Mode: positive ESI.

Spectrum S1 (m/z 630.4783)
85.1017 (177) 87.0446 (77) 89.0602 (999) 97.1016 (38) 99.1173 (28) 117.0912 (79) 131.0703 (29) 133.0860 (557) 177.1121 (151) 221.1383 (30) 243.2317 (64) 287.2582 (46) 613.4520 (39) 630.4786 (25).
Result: [M+NH4]+ of C31H64O11; a weak lead is CCCCCCCCCCCOCCOCCOCCOCCOCCOCCOCCOCCOCCOCCO or something close to it. Class: Organooxygen compounds. RT 633 s.
Assigned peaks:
- 630.4786: C31H68NO11+ (precursor)
- 287.2582: C17H35O3+
- 243.2317: C15H31O2+
- 177.1121: C8H17O4+
- 133.0860: C6H13O3+
- 117.0912: C6H13O2+
- 89.0602: C4H9O2+
- 87.0446: C4H7O2+
- 85.1017: C6H13+
Chance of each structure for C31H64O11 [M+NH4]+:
- CCCCCCCCCCCOCCOCCOCCOCCOCCOCCOCCOCCOCCOCCO: 58%
- none of these: 42%

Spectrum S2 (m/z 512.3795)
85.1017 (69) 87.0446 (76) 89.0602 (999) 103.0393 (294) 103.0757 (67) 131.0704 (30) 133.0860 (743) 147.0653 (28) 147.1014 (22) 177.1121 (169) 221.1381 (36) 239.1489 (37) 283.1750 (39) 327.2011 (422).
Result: C25H54NO9+; most likely C25H50O9 as [M+NH4]+. No structure assigned. A better scan would help confirm this. RT 634 s.
Assigned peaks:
- 327.2011: C14H31O8+
- 177.1121: C8H17O4+
- 133.0860: C6H13O3+
- 103.0757: C5H11O2+
- 103.0393: C4H7O3+
- 89.0602: C4H9O2+
- 87.0446: C4H7O2+
- 85.1017: C6H13+
Chance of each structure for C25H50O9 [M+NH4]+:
- CCCCCCCCCCCOCCOCCOCCOCCOCCOCCOCC(=O)O: 35%
- none of these: 65%

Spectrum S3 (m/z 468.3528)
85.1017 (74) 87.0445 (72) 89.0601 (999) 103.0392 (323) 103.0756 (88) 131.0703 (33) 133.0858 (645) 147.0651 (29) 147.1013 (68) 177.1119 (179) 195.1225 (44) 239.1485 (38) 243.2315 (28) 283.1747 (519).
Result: [M+NH4]+ of C23H46O8; a weak lead is CCCCCCCCCCCOCCOCCOCCOCCOCCOCC(=O)O or something close to it. RT 634 s.
Assigned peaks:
- 283.1747: C12H27O7+
- 195.1225: C8H19O5+
- 177.1119: C8H17O4+
- 147.1013: C7H15O3+
- 133.0858: C6H13O3+
- 103.0756: C5H11O2+
- 103.0392: C4H7O3+
- 89.0601: C4H9O2+
- 87.0445: C4H7O2+
- 85.1017: C6H13+
Chance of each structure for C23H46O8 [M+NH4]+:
- CCCCCCCCCCCOCCOCCOCCOCCOCCOCC(=O)O: 53%
- none of these: 47%

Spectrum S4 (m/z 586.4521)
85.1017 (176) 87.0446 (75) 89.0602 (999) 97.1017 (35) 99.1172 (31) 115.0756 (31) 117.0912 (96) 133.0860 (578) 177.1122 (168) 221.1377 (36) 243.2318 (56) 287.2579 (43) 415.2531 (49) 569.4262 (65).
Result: [M+NH4]+ of C29H60O10; a weak lead is CCCCCCCCCCCOCCOCCOCCOCCOCCOCCOCCOCCOCCO or something close to it. Class: Organooxygen compounds. RT 634 s.
Assigned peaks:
- 569.4262: C29H61O10+ loss of NH3
- 415.2531: C18H39O10+
- 287.2579: C17H35O3+
- 243.2318: C15H31O2+
- 177.1122: C8H17O4+
- 133.0860: C6H13O3+
- 117.0912: C6H13O2+
- 89.0602: C4H9O2+
- 87.0446: C4H7O2+
- 85.1017: C6H13+
Chance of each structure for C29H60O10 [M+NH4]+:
- CCCCCCCCCCCOCCOCCOCCOCCOCCOCCOCCOCCOCCO: 60%
- none of these: 40%

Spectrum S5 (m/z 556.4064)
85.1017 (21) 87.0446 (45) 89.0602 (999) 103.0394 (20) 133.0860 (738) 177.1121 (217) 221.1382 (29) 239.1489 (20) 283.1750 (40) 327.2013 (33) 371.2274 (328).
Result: C27H58NO10+; most likely C27H54O10 as [M+NH4]+. No structure assigned. Class: Carboxylic acids and derivatives. RT 634 s.
Assigned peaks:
- 371.2274: C16H35O9+
- 283.1750: C12H27O7+
- 177.1121: C8H17O4+
- 133.0860: C6H13O3+
- 89.0602: C4H9O2+
- 87.0446: C4H7O2+
Chance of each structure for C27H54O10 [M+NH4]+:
- CCCCCCCCCCCOCCOCCOCCOCCOCCOCCOCCOCC(=O)O: 45%
- none of these: 55%

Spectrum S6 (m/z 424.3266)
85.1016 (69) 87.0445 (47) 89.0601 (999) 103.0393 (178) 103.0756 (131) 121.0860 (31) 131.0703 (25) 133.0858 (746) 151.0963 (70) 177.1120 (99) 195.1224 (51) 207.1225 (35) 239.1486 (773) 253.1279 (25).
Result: [M+NH4]+ of C21H42O7; a weak lead is CCCCCCCCCCCOCCOCCOCCOCCOCC(=O)O or something close to it. Class: Carboxylic acids and derivatives. RT 635 s.
Assigned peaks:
- 239.1486: C10H23O6+
- 195.1224: C8H19O5+
- 177.1120: C8H17O4+
- 151.0963: C6H15O4+
- 133.0858: C6H13O3+
- 103.0756: C5H11O2+
- 103.0393: C4H7O3+
- 89.0601: C4H9O2+
- 87.0445: C4H7O2+
- 85.1016: C6H13+
Chance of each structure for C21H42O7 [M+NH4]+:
- CCCCCCCCCCCOCCOCCOCCOCCOCC(=O)O: 34%
- CCCCCCCCCCCOC(=O)COCCOCCOCCOCCO (in silico): 3%
- none of these: 63%

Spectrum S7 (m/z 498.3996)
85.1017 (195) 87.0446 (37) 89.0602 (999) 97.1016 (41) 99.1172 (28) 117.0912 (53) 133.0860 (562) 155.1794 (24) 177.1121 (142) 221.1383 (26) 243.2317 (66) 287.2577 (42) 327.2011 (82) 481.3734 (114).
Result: [M+NH4]+ of C25H52O8; a weak lead is CCCCCCCCCCCOCCOCCOCCOCCOCCOCCOCCO or something close to it. Class: Organooxygen compounds. RT 635 s.
Assigned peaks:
- 481.3734: C25H53O8+ loss of NH3
- 327.2011: C14H31O8+
- 243.2317: C15H31O2+
- 177.1121: C8H17O4+
- 133.0860: C6H13O3+
- 117.0912: C6H13O2+
- 97.1016: C7H13+
- 89.0602: C4H9O2+
- 85.1017: C6H13+
Chance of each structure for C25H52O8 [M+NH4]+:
- CCCCCCCCCCCOCCOCCOCCOCCOCCOCCOCCO: 56%
- none of these: 44%

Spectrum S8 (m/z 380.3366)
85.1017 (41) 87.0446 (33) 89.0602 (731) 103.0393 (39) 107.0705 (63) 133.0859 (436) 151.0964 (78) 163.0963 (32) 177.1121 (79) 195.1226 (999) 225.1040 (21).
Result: [M+NH4]+ of C20H42O5; a weak lead is 3,6,9,12-Tetraoxatetracosan-1-ol, CCCCCCCCCCCCOCCOCCOCCOCCO or something close to it. Class: Organooxygen compounds. RT 636 s.
Assigned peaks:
- 195.1226: C8H19O5+
- 151.0964: C6H15O4+
- 107.0705: C4H11O3+
- 85.1017: C6H13+
Chance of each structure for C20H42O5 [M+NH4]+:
- 3,6,9,12-Tetraoxatetracosan-1-ol, CCCCCCCCCCCCOCCOCCOCCOCCO: 69%
- 2-[2-[2-(2-dodecan-2-yloxyethoxy)ethoxy]ethoxy]ethanol, CCCCCCCCCCC(C)OCCOCCOCCOCCO: 9%
- 2-[2-[2-(2-dodecan-3-yloxyethoxy)ethoxy]ethoxy]ethanol, CCCCCCCCCC(CC)OCCOCCOCCOCCO: 6%
- none of these: 16%

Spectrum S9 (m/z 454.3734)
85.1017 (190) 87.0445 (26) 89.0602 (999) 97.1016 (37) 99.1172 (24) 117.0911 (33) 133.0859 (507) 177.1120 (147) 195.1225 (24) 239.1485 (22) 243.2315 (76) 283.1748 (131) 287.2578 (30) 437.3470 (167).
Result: [M+NH4]+ of C23H48O7; a weak lead is CCCCCCCCCCCOCCOCCOCCOCCOCCOCCO or something close to it. Class: Organooxygen compounds. RT 636 s.
Assigned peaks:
- 437.3470: C23H49O7+ loss of NH3
- 283.1748: C12H27O7+
- 243.2315: C15H31O2+
- 177.1120: C8H17O4+
- 133.0859: C6H13O3+
- 89.0602: C4H9O2+
- 85.1017: C6H13+
Chance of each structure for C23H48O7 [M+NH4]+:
- CCCCCCCCCCCOCCOCCOCCOCCOCCOCCO: 66%
- none of these: 34%

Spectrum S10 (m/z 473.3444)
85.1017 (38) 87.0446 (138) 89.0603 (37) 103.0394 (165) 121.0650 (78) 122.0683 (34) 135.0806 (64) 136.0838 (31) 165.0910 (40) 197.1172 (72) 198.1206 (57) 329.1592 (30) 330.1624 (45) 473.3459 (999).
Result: C24H50NaO7+; most likely C24H50O7 as [M+Na]+. No structure assigned. Class: Organooxygen compounds. This ion alone may not settle the call. RT 636 s.
Assigned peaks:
- 473.3459: C24H50NaO7+ (precursor)
- 197.1172: C11H17O3+
- 165.0910: C10H13O2+
- 135.0806: C9H11O+
- 121.0650: C8H9O+
- 103.0394: C4H7O3+
- 87.0446: C4H7O2+
- 85.1017: C6H13+

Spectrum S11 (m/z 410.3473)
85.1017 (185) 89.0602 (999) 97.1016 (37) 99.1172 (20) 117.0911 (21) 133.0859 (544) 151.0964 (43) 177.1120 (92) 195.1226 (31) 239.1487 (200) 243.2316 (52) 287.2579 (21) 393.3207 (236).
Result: [M+NH4]+ of C21H44O6; a weak lead is 2-[2-[2-[2-(2-undecoxyethoxy)ethoxy]ethoxy]ethoxy]ethanol, CCCCCCCCCCCOCCOCCOCCOCCOCCO or something close to it. Class: Organooxygen compounds. RT 637 s.
Assigned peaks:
- 393.3207: C21H45O6+ loss of NH3
- 239.1487: C10H23O6+
- 151.0964: C6H15O4+
- 85.1017: C6H13+
Chance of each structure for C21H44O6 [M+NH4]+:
- 2-[2-[2-[2-(2-undecoxyethoxy)ethoxy]ethoxy]ethoxy]ethanol, CCCCCCCCCCCOCCOCCOCCOCCOCCO: 66%
- CC(C)CCCCCCCCOCCOCCOCCOCCOCCO: 5%
- none of these: 29%

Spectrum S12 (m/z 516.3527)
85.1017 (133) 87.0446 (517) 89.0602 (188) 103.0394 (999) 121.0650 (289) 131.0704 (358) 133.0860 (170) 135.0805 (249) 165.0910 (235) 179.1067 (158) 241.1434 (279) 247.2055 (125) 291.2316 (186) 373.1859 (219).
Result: [M+NH4]+ of C27H46O8; a weak lead is CCCCCCCCCc1ccc(OCCOCCOCCOCCOCCOCC(=O)O)cc1 or something close to it. RT 638 s.
Assigned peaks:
- 373.1859: C18H29O8+
- 291.2316: C19H31O2+
- 247.2055: C17H27O+
- 241.1434: C13H21O4+
- 179.1067: C11H15O2+
- 165.0910: C10H13O2+
- 135.0805: C9H11O+
- 131.0704: C6H11O3+
- 121.0650: C8H9O+
- 103.0394: C4H7O3+
- 87.0446: C4H7O2+
- 85.1017: C6H13+
Chance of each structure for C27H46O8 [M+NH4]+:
- CCCCCCCCCc1ccc(OCCOCCOCCOCCOCCOCC(=O)O)cc1: 42%
- CCC(C)CCC(CC)c1ccc(OCCOCCOCCOCCOCCOCC(=O)O)cc1: 8%
- none of these: 50%

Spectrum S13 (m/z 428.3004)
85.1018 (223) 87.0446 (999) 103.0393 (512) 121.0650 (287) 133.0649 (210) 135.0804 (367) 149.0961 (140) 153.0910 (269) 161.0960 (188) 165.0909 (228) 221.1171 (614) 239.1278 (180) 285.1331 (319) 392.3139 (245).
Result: [M+NH4]+ of C23H38O6; a weak lead is 2-[2-[2-[2-(4-nonylphenoxy)ethoxy]ethoxy]ethoxy]acetic acid, CCCCCCCCCc1ccc(OCCOCCOCCOCC(=O)O)cc1 or something close to it. RT 639 s.
Assigned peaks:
- 285.1331: C14H21O6+
- 239.1278: C13H19O4+
- 221.1171: C13H17O3+
- 165.0909: C10H13O2+
- 161.0960: C11H13O+
- 153.0910: C9H13O2+
- 149.0961: C10H13O+
- 135.0804: C9H11O+
- 133.0649: C9H9O+
- 121.0650: C8H9O+
- 103.0393: C4H7O3+
- 87.0446: C4H7O2+
- 85.1018: C6H13+
Chance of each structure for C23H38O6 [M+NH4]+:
- 2-[2-[2-[2-(4-nonylphenoxy)ethoxy]ethoxy]ethoxy]acetic acid, CCCCCCCCCc1ccc(OCCOCCOCCOCC(=O)O)cc1: 13%
- CCC(C)CCC(CC)c1ccc(OCCOCCOCCOCC(=O)O)cc1: 4%
- none of these: 83%

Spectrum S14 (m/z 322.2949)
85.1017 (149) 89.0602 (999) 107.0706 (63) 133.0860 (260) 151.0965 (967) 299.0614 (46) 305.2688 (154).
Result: [M+NH4]+ of C17H36O4; a weak lead is 2-[2-(2-undecoxyethoxy)ethoxy]ethanol, CCCCCCCCCCCOCCOCCOCCO or something close to it. Class: Organooxygen compounds. RT 639 s.
Assigned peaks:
- 305.2688: C17H37O4+ loss of NH3
- 151.0965: C6H15O4+
- 107.0706: C4H11O3+
- 85.1017: C6H13+
Chance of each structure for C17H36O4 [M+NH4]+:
- 2-[2-(2-undecoxyethoxy)ethoxy]ethanol, CCCCCCCCCCCOCCOCCOCCO: 69%
- 2-[2-[2-(9-methyldecoxy)ethoxy]ethoxy]ethanol, CC(C)CCCCCCCCOCCOCCOCCO: 7%
- none of these: 24%

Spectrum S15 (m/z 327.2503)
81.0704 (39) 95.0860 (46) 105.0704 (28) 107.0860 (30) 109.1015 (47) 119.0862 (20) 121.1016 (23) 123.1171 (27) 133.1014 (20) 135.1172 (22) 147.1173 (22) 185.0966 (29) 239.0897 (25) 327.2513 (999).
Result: [M+Na]+ of C17H36O4; a weak lead is 2-[2-(2-undecoxyethoxy)ethoxy]ethanol, CCCCCCCCCCCOCCOCCOCCO or something close to it. Class: Organooxygen compounds. This ion alone may not settle the call. RT 639 s.
Assigned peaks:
- 327.2513: C17H36NaO4+ (precursor)
- 147.1173: C11H15+
- 135.1172: C10H15+
- 133.1014: C10H13+
- 123.1171: C9H15+
- 121.1016: C9H13+
- 119.0862: C9H11+
- 109.1015: C8H13+
- 107.0860: C8H11+
- 105.0704: C8H9+
- 95.0860: C7H11+
- 81.0704: C6H9+

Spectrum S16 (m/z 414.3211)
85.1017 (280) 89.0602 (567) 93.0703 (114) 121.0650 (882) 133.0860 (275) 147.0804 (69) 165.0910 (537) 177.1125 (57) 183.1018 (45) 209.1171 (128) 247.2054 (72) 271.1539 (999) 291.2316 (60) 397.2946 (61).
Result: C23H44NO5+; most likely C23H40O5 as [M+NH4]+. No structure assigned. RT 640 s.
Assigned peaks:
- 397.2946: C23H41O5+ loss of NH3
- 271.1539: C14H23O5+
- 209.1171: C12H17O3+
- 183.1018: C10H15O3+
- 165.0910: C10H13O2+
- 147.0804: C10H11O+
- 121.0650: C8H9O+
- 93.0703: C7H9+
- 85.1017: C6H13+
Chance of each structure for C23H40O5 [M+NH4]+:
- CCCCCCC(C)(C)c1ccc(OCCOCCOCCOCCO)cc1: 30%
- none of these: 70%

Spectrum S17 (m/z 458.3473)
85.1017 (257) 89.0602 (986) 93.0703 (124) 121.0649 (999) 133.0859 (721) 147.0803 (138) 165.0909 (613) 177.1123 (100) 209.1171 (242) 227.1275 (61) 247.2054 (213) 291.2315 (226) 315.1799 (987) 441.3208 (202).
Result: [M+NH4]+ of C25H44O6; a weak lead is CCCCCCCCCc1ccc(OCCOCCOCCOCCOCCO)cc1 or something close to it. Class: Benzene and substituted derivatives. RT 640 s.
Assigned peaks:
- 441.3208: C25H45O6+ loss of NH3
- 315.1799: C16H27O6+
- 247.2054: C17H27O+
- 227.1275: C12H19O4+
- 209.1171: C12H17O3+
- 165.0909: C10H13O2+
- 147.0803: C10H11O+
- 121.0649: C8H9O+
- 93.0703: C7H9+
- 85.1017: C6H13+
Chance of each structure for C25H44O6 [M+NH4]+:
- CCCCCCC(C)(C)c1ccc(OCCOCCOCCOCCOCCO)cc1: 28%
- CCCCCCCCCc1ccc(OCCOCCOCCOCCOCCO)cc1: 14%
- none of these: 58%

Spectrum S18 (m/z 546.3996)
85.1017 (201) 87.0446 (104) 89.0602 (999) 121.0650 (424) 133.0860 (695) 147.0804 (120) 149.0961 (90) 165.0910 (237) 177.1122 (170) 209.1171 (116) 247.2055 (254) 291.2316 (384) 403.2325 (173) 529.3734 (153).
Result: [M+NH4]+ of C29H52O8; a weak lead is CCCCCCCCCc1ccc(OCCOCCOCCOCCOCCOCCOCCO)cc1 or something close to it. Class: Benzene and substituted derivatives. RT 640 s.
Assigned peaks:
- 529.3734: C29H53O8+ loss of NH3
- 403.2325: C20H35O8+
- 291.2316: C19H31O2+
- 247.2055: C17H27O+
- 209.1171: C12H17O3+
- 165.0910: C10H13O2+
- 149.0961: C10H13O+
- 147.0804: C10H11O+
- 121.0650: C8H9O+
- 87.0446: C4H7O2+
- 85.1017: C6H13+
Chance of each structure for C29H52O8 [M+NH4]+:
- CCCCCCCCCc1ccc(OCCOCCOCCOCCOCCOCCOCCO)cc1: 22%
- CCCCCCC(C)(C)c1ccc(OCCOCCOCCOCCOCCOCCOCCO)cc1: 18%
- none of these: 60%

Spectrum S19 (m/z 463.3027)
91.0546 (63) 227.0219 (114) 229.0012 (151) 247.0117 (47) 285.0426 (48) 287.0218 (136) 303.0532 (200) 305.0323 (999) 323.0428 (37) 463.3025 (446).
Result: Tentative composition C25H44NaO6+. Some main peaks are unassigned, so the spectrum may be mixed. RT 640 s.

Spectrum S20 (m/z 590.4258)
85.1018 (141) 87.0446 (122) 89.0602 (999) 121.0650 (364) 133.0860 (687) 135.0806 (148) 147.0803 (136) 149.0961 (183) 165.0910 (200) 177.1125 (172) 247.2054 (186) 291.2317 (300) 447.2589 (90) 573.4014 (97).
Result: [M+NH4]+ of C31H56O9; a weak lead is CCCCCCCCCc1ccc(OCCOCCOCCOCCOCCOCCOCCOCCO)cc1 or something close to it. Class: Phenol ethers. RT 641 s.
Assigned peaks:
- 573.4014: C31H57O9+ loss of NH3
- 447.2589: C22H39O9+
- 291.2317: C19H31O2+
- 247.2054: C17H27O+
- 165.0910: C10H13O2+
- 149.0961: C10H13O+
- 147.0803: C10H11O+
- 135.0806: C9H11O+
- 121.0650: C8H9O+
- 87.0446: C4H7O2+
- 85.1018: C6H13+
Chance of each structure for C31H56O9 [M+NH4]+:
- CCCCCCCCCc1ccc(OCCOCCOCCOCCOCCOCCOCCOCCO)cc1: 30%
- CCCCCCC(C)(C)c1ccc(OCCOCCOCCOCCOCCOCCOCCOCCO)cc1: 20%
- none of these: 50%

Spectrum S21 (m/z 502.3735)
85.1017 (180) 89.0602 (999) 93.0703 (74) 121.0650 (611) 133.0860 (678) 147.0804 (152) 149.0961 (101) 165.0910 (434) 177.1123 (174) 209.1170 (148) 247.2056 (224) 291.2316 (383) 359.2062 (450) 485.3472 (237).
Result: [M+NH4]+ of C27H48O7; a weak lead is CCCCCCCCCc1ccc(OCCOCCOCCOCCOCCOCCO)cc1 or something close to it. Class: Benzene and substituted derivatives. RT 641 s.
Assigned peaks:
- 485.3472: C27H49O7+ loss of NH3
- 359.2062: C18H31O7+
- 247.2056: C17H27O+
- 209.1170: C12H17O3+
- 165.0910: C10H13O2+
- 149.0961: C10H13O+
- 147.0804: C10H11O+
- 121.0650: C8H9O+
- 93.0703: C7H9+
- 85.1017: C6H13+
Chance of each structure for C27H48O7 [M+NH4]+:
- CCCCCCC(C)(C)c1ccc(OCCOCCOCCOCCOCCOCCO)cc1: 21%
- CCCCCCCCCc1ccc(OCCOCCOCCOCCOCCOCCO)cc1: 14%
- none of these: 65%

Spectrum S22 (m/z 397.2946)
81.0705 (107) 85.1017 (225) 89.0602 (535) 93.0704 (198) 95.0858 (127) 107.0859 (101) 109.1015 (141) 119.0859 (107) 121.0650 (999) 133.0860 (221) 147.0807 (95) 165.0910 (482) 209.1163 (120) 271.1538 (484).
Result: [M+H]+ of C23H40O5; a weak lead is nonoxynol 4, CCCCCCCCCc1ccc(OCCOCCOCCOCCO)cc1 or something close to it. RT 642 s.
Assigned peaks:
- 271.1538: C14H23O5+
- 165.0910: C10H13O2+
- 147.0807: C10H11O+
- 121.0650: C8H9O+
- 119.0859: C9H11+
- 109.1015: C8H13+
- 107.0859: C8H11+
- 95.0858: C7H11+
- 93.0704: C7H9+
- 85.1017: C6H13+
- 81.0705: C6H9+
Chance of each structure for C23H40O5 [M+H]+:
- CCCCCCC(C)(C)c1ccc(OCCOCCOCCOCCO)cc1: 25%
- nonoxynol 4, CCCCCCCCCc1ccc(OCCOCCOCCOCCO)cc1: 19%
- none of these: 56%

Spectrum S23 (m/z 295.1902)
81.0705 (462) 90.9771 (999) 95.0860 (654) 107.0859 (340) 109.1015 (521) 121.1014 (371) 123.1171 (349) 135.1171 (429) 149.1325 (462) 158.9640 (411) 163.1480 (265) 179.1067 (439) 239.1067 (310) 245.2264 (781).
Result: C17H27O4+; most likely C17H26O4 as [M+H]+. No structure assigned. RT 643 s.
Assigned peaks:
- 179.1067: C11H15O2+
- 163.1480: C12H19+
- 149.1325: C11H17+
- 135.1171: C10H15+
- 123.1171: C9H15+
- 121.1014: C9H13+
- 109.1015: C8H13+
- 107.0859: C8H11+
- 95.0860: C7H11+
- 81.0705: C6H9+
Chance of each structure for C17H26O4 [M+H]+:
- 6-Gingerol, CCCCCC(O)CC(=O)CCc1ccc(O)c(OC)c1: 15%
- none of these: 85%

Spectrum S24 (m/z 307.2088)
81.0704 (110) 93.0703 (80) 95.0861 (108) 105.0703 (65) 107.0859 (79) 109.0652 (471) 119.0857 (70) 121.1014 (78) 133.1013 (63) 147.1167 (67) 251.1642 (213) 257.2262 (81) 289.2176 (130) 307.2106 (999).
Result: Tentative composition C19H31OS+. RT 645 s.
Assigned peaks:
- 307.2106: C19H31OS+ (precursor)
- 257.2262: C19H29+ loss of H2OS
- 147.1167: C11H15+
- 133.1013: C10H13+
- 121.1014: C9H13+
- 119.0857: C9H11+
- 109.0652: C7H9O+
- 107.0859: C8H11+
- 105.0703: C8H9+
- 95.0861: C7H11+
- 93.0703: C7H9+
- 81.0704: C6H9+
Chance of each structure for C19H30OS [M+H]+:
- Epitiostanol, CC12CCC3C(CCC4CC5SC5CC43C)C1CCC2O: 46%
- none of these: 54%

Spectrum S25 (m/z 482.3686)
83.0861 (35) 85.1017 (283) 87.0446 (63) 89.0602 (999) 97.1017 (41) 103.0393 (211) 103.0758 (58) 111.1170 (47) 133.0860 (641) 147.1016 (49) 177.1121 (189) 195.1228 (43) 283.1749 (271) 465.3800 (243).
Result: C24H52NO8+; most likely C24H48O8 as [M+NH4]+. No structure assigned. RT 648 s.
Assigned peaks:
- 283.1749: C12H27O7+
- 195.1228: C8H19O5+
- 177.1121: C8H17O4+
- 147.1016: C7H15O3+
- 133.0860: C6H13O3+
- 111.1170: C8H15+
- 103.0758: C5H11O2+
- 103.0393: C4H7O3+
- 97.1017: C7H13+
- 89.0602: C4H9O2+
- 87.0446: C4H7O2+
- 85.1017: C6H13+
Chance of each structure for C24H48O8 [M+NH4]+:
- 3,6,9,12,15,18-Hexaoxatriacontanoic acid, CCCCCCCCCCCCOCCOCCOCCOCCOCCOCC(=O)O: 24%
- none of these: 76%

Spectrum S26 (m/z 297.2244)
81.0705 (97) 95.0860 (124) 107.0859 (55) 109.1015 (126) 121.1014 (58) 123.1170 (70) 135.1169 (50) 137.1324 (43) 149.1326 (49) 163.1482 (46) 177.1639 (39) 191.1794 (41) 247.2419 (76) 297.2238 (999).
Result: Small ions: 163.1482 C12H19+, 149.1326 C11H17+, 137.1324 C10H17+, 135.1169 C10H15+, 123.1170 C9H15+, 121.1014 C9H13+, 109.1015 C8H13+, 107.0859 C8H11+, 95.0860 C7H11+, 81.0705 C6H9+. Ranked ion formulas (unconfirmed): C18H33OS+, score 0.47. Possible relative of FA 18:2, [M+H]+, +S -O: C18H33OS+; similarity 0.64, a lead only. RT 649 s.

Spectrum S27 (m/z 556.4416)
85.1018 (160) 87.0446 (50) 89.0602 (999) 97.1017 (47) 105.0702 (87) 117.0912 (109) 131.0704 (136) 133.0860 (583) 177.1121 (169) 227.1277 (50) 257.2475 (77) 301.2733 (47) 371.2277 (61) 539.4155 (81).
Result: [M+NH4]+ of C28H58O9; a weak lead is Octaethylene glycol monododecyl ether, CCCCCCCCCCCCOCCOCCOCCOCCOCCOCCOCCOCCO or something close to it. Class: Organooxygen compounds. RT 650 s.
Assigned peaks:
- 539.4155: C28H59O9+ loss of NH3
- 371.2277: C16H35O9+
- 301.2733: C18H37O3+
- 257.2475: C16H33O2+
- 227.1277: C12H19O4+
- 177.1121: C8H17O4+
- 133.0860: C6H13O3+
- 131.0704: C6H11O3+
- 117.0912: C6H13O2+
- 105.0702: C8H9+
- 97.1017: C7H13+
- 89.0602: C4H9O2+
- 87.0446: C4H7O2+
- 85.1018: C6H13+
Chance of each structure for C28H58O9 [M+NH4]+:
- Octaethylene glycol monododecyl ether, CCCCCCCCCCCCOCCOCCOCCOCCOCCOCCOCCOCCO: 58%
- none of these: 42%

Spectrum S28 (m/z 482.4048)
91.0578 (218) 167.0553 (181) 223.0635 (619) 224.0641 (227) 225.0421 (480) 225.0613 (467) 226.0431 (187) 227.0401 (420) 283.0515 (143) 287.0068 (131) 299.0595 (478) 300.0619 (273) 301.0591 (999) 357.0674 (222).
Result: C25H56NO7+; most likely C25H52O7 as [M+NH4]+. No structure assigned. Some main peaks are unassigned, so the spectrum may be mixed. RT 650 s.

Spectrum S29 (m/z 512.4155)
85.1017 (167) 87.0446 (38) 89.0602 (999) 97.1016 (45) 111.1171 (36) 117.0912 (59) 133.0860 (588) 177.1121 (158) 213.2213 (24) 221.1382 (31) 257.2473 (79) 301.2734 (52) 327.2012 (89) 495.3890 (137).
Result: [M+NH4]+ of C26H54O8; a weak lead is Dodecylheptaglycol, CCCCCCCCCCCCOCCOCCOCCOCCOCCOCCOCCO or something close to it. Class: Organooxygen compounds. RT 650 s.
Assigned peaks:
- 495.3890: C26H55O8+ loss of NH3
- 327.2012: C14H31O8+
- 257.2473: C16H33O2+
- 177.1121: C8H17O4+
- 133.0860: C6H13O3+
- 117.0912: C6H13O2+
- 97.1016: C7H13+
- 89.0602: C4H9O2+
- 85.1017: C6H13+
Chance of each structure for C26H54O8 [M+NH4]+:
- Dodecylheptaglycol, CCCCCCCCCCCCOCCOCCOCCOCCOCCOCCOCCO: 54%
- none of these: 46%

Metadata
Source given for the study: environmental samples
Instrument: Q Exactive
This injection: extract: solid phase extraction (PPL), methanol elution; setting: nearshore; method: C18 reverse phase, Q Exactive; material: seawater dissolved organic matter; depth (m): 12.1
Project: DOM samples from Aruba 2019
